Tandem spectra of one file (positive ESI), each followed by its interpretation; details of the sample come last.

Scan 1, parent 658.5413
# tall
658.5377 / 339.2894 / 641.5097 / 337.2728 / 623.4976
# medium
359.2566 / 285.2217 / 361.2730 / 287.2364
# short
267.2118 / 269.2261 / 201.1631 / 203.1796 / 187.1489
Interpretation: Tentative composition C41H72NO5+. Retention time: 433 s.
Peak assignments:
  m/z 201.1631 C15H21+
  m/z 267.2118 C20H27+
  m/z 269.2261 C20H29+
  m/z 285.2217 C20H29O+
  m/z 287.2364 C20H31O+
  m/z 337.2728 C21H37O3+
  m/z 339.2894 C21H39O3+
  m/z 359.2566 C23H35O3+
  m/z 361.2730 C23H37O3+
  m/z 658.5377 C41H72NO5+ precursor

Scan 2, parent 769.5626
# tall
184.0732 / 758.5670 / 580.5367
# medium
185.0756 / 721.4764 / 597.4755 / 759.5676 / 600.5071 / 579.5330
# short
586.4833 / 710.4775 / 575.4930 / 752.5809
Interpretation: Tentatively the lipid SM 36:1;O2 (C41H83N2O6P, [M+K]+). This ion alone may not settle the call. Retention time: 376 s.

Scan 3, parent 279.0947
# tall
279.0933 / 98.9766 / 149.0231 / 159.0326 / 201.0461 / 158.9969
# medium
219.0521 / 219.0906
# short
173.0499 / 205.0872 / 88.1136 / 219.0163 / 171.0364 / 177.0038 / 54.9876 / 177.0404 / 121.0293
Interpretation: The ion is C18H16OP+. Some main peaks are unassigned, so the spectrum may be mixed. Retention time: 453 s.

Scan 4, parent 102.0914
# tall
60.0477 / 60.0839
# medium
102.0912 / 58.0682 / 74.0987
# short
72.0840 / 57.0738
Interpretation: Tentative composition C5H12NO+. Retention time: 448 s.

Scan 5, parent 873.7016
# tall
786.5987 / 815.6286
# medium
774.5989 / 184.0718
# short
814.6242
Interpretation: Likely formula C49H94NO8P ([M+NH4]+, ion C49H98N2O8P+). Class: Glycerophospholipids. Retention time: 417 s.
Peak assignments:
  m/z 774.5989 C43H85NO8P+ loss of C6H13N
  m/z 786.5987 C44H85NO8P+ loss of C5H13N
  m/z 815.6286 C45H88N2O8P+ loss of C4H10

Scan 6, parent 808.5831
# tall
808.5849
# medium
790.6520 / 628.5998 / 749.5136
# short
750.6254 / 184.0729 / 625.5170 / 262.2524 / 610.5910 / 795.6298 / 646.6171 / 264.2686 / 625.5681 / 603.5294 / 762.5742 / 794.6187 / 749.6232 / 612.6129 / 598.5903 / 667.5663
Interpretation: Tentative composition C44H84NNaO8P+. Class: Glycerophospholipids. Retention time: 449 s.
Peak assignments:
  m/z 262.2524 C18H32N+
  m/z 264.2686 C18H34N+
  m/z 749.5136 C41H75NaO8P+ loss of C3H9N
  m/z 808.5849 C44H84NNaO8P+ precursor

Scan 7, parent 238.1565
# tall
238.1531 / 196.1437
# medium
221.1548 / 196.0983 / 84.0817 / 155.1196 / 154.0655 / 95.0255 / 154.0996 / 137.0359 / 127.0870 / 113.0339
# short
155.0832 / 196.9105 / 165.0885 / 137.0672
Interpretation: Fragments with one fitting formula: 127.0870 C6H11N2O+, 84.0817 C5H10N+. Retention time: 458 s.

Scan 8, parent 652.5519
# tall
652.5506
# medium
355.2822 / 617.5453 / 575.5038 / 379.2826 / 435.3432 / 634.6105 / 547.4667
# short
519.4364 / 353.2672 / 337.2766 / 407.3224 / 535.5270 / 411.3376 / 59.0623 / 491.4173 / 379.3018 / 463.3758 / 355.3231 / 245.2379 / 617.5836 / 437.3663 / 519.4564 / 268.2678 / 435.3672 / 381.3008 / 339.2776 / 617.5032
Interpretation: Tentative composition C39H74NO6+. Retention time: 481 s.

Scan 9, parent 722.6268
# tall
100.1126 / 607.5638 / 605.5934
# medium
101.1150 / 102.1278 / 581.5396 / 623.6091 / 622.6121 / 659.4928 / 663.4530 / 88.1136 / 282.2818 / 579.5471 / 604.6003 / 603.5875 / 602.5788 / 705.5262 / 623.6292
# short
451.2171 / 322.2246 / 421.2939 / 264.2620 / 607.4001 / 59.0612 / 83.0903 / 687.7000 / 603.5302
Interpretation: Fragments with one fitting formula: 102.1278 C6H16N+, 100.1126 C6H14N+. Retention time: 482 s.

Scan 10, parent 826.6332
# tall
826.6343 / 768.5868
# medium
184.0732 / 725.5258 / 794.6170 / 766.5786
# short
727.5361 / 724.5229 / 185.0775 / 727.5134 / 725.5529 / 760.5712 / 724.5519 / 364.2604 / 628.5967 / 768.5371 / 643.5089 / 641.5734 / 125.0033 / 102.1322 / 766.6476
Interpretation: Tentative composition C45H90NNaO8P+. This ion alone may not settle the call. Retention time: 397 s.
Peak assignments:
  m/z 724.5229 C39H76NNaO7P+ loss of C6H14O
  m/z 725.5529 C42H78O7P+ loss of C3H12NNaO
  m/z 826.6343 C45H90NNaO8P+ precursor

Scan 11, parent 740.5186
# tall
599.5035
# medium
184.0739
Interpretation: The ion is C41H75NO8P+. Class: Glycerophospholipids. Retention time: 363 s.
Peak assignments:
  m/z 184.0739 C5H15NO4P+
  m/z 599.5035 C39H67O4+ loss of C2H8NO4P

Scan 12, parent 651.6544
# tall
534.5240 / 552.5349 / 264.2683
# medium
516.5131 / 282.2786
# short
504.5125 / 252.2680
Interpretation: Likely inorganic or metal-containing ion. Retention time: 425 s.

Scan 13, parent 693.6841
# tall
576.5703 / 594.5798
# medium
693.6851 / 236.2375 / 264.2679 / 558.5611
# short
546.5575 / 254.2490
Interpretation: Candidate ion formulas, none certain: C44H89N2O3+ (score 0.64, explains 77%). Top candidate: [M+H]+ of C44H88N2O3. Assuming C44H89N2O3+: assigned ions: 594.5798 C38H76NO3+, 576.5703 C38H74NO2+, 264.2679 C18H34N+, 236.2375 C16H30N+. Retention time: 477 s.

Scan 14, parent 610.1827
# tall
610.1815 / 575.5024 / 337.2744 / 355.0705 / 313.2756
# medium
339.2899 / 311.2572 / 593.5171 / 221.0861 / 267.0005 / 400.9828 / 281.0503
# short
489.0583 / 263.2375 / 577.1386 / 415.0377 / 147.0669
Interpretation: Likely siloxane background ion. Retention time: 451 s.

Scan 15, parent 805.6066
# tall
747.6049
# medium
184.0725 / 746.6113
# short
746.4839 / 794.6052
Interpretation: Tentative composition C48H86O7P+. This ion alone may not settle the call. Retention time: 424 s.
Peak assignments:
  m/z 184.0725 C9H12O4+•
  m/z 747.6049 C46H84O5P+ loss of C2H2O2

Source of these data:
Organism: Homo sapiens
Sample: method: reversed-phase LC-MS, positive mode, QTOF; clinical group: healthy control; treatment: rest; material: plasma
Title: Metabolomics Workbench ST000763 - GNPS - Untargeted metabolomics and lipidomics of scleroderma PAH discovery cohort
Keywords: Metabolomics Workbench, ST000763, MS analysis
